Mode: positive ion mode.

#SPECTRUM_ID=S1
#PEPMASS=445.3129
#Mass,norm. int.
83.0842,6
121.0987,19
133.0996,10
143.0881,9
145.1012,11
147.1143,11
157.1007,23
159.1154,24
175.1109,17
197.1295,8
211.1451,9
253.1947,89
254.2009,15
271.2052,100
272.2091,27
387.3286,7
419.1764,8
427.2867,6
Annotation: Small ions: 83.0842 C6H11+. Ranked ion formulas (unconfirmed): C31H41O2+ (score 0.09, explains 84%). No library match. RT 7.2 min.

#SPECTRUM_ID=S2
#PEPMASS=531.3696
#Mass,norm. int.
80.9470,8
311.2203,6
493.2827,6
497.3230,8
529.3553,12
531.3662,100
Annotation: Tentative composition C30H52NaO6+. This scan alone may not settle the call. RT 8.4 min.

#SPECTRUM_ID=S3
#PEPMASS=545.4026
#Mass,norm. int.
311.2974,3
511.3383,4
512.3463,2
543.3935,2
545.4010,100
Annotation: Tentative composition C30H57O8+. RT 8.5 min.

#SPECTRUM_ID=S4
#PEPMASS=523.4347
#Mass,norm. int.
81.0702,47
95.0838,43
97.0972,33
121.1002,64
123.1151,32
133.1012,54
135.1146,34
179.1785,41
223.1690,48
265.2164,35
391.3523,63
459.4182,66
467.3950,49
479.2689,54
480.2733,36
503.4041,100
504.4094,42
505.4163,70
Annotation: Tentative composition C32H59O5+. RT 9.4 min.
Peak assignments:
505.4163: C32H57O4+ loss of H2O
459.4182: C31H55O2+ loss of CH2O2 + H2O
391.3523: C26H47O2+ loss of C6H12O3
265.2164: C17H29O2+
223.1690: C14H23O2+
179.1785: C13H23+
135.1146: C10H15+
133.1012: C10H13+
123.1151: C9H15+
121.1002: C9H13+
95.0838: C7H11+
81.0702: C6H9+

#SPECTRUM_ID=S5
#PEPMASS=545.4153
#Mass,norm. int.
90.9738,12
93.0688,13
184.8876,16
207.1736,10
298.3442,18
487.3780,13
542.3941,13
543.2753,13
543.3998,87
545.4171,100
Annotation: Ranked ion formulas (unconfirmed): C29H57N2O7+ (score 0.11, explains 71%). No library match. RT 9.4 min.

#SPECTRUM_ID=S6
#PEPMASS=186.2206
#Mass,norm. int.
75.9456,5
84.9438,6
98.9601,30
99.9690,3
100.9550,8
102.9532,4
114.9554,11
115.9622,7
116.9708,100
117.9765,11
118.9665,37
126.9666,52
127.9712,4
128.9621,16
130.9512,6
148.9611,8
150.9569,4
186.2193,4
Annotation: Tentative composition C12H28N+. The call may need more than this one scan. Much of the strong signal is not assigned to this ion. RT 13.2 min.

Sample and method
Sample origin: Homo sapiens
Acquired on: maXis
Preparation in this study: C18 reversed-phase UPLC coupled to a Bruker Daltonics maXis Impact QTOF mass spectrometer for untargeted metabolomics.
This injection: method: C18 RP-UPLC, Bruker maXis Impact
Project: ONR Fecal match - ONR Plasma match
Tags: human feces, human plasma
